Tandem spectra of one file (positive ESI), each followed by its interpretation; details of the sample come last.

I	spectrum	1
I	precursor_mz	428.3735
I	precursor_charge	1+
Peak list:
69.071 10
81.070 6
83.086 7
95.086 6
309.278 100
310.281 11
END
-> By mass alone: 95.086 C7H11+, 83.086 C6H11+, 69.071 C5H9+. Formula: undetermined. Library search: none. RT = 6.1 min

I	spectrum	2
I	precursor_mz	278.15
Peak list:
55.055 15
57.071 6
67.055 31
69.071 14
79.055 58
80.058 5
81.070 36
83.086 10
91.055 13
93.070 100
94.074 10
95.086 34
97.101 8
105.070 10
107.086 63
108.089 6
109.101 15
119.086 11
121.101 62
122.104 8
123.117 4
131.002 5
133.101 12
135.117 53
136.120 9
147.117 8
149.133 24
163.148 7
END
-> By mass alone: 107.086 C8H11+, 93.070 C7H9+, 79.055 C6H7+. Formula: undetermined. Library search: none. RT = 6.2 min

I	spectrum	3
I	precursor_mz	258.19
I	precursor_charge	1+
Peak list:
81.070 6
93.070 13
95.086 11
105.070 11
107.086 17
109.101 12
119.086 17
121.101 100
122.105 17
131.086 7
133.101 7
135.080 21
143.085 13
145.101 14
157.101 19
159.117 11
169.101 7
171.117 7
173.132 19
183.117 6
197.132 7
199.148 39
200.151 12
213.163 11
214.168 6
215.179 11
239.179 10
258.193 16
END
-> By mass alone: 109.101 C8H13+, 95.086 C7H11+, 81.070 C6H9+. Formula: undetermined. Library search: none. RT = 6.4 min

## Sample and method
Species: Euphorbiaceae
MS platform: Q-Exactive Plus
Preparation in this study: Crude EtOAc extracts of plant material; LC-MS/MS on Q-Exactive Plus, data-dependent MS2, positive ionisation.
Method: Q-Exactive Plus, ddMS2, positive mode
Extract: ethyl acetate
Setting: New Caledonia
Material: plant crude extract
Title: New Caledonian Euphorbiaceae part2
